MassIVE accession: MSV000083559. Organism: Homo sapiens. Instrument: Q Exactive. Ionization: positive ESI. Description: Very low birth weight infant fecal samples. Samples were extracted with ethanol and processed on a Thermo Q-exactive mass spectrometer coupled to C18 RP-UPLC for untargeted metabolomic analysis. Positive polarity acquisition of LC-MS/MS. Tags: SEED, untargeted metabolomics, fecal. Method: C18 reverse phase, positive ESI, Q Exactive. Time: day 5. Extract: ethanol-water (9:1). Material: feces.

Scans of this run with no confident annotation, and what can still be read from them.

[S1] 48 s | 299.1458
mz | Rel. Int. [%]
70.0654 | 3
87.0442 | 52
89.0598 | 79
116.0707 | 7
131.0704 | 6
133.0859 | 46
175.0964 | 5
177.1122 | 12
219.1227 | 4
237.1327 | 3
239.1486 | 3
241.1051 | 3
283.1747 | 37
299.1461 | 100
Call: Ion formula probably C13H24NaO6+. A better scan would help confirm this. (p = 0.74).
Annotated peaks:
m/z 87.0442 C4H7O2+
m/z 89.0598 C4H9O2+
m/z 131.0704 C6H11O3+
m/z 133.0859 C6H13O3+
m/z 175.0964 C8H15O4+
m/z 177.1122 C8H17O4+
m/z 219.1227 C10H19O5+
m/z 241.1051 C10H18NaO5+
m/z 299.1461 C13H24NaO6+ precursor

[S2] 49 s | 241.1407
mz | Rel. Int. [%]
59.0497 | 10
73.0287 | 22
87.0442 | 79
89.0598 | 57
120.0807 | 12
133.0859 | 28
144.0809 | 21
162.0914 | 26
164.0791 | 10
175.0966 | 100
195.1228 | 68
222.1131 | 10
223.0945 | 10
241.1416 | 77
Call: Fragments with one fitting formula: 144.0809 C10H10N+, 120.0807 C8H10N+, 89.0598 C4H9O2+, 87.0442 C4H7O2+, 73.0287 C3H5O2+, 59.0497 C3H7O+.

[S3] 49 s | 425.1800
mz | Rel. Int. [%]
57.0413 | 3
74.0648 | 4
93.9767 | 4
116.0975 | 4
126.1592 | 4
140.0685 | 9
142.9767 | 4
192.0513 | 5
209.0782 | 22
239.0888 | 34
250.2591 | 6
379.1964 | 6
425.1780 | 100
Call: Ion formula probably C19H30NaO9+. Another ion of the same compound would help confirm this. (p = 0.75).
Annotated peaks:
m/z 209.0782 C9H14NaO4+
m/z 239.0888 C10H16NaO5+
m/z 425.1780 C19H30NaO9+ precursor

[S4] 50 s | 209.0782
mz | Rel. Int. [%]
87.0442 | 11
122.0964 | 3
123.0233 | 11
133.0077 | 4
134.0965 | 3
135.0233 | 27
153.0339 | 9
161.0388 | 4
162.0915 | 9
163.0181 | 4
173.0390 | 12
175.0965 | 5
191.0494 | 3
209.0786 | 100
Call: Ion formula C9H14NaO4+; adduct and structure open. Another ion of the same compound would help confirm this.

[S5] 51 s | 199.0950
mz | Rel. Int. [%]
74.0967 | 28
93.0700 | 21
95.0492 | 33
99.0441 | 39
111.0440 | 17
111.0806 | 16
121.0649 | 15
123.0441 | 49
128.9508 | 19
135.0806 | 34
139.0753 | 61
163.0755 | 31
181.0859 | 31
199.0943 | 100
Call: Fragments with one fitting formula: 93.0700 C7H9+.

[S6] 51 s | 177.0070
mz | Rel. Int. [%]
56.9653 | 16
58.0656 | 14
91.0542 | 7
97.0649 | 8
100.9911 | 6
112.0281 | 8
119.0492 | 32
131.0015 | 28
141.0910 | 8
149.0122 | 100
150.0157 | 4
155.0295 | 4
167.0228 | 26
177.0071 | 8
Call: Probably not a sample metabolite as such: calcium adduct ion, CaC4H9O5+. (p = 0.87)

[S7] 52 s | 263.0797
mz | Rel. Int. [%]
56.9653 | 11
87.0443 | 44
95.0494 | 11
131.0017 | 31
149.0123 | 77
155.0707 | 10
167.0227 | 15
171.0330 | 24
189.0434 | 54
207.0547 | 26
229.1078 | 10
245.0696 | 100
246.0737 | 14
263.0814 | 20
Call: Precursor loses H2O to 245.0696. Fragments with one fitting formula: 155.0707 C8H11O3+, 87.0443 C4H7O2+. Candidate ion formulas, none certain: C10H16ClN2O4+ (score 0.24, explains 79%).

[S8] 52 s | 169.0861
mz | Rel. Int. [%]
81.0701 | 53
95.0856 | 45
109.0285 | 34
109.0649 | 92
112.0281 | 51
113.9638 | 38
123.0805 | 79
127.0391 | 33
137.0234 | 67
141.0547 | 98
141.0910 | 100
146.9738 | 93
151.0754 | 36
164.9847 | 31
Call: Ion C9H13O3+, likely [M+H]+ of C9H12O3; structure open. (p = 0.78).
Possible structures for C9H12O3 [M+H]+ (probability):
methylhexahydrophthalic anhydride, CC12CCCCC1C(=O)OC2=O, p=0.10
Salinilactone F, CCCC(=O)C12CC1COC2=O, p=0.10
CC12CCC(=O)C1CC(=O)OC2, p=0.08
something else, p=0.72
Annotated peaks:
m/z 81.0701 C6H9+
m/z 95.0856 C7H11+
m/z 109.0285 C6H5O2+
m/z 109.0649 C7H9O+
m/z 123.0805 C8H11O+
m/z 127.0391 C6H7O3+
m/z 141.0547 C7H9O3+
m/z 141.0910 C8H13O2+
m/z 151.0754 C9H11O2+
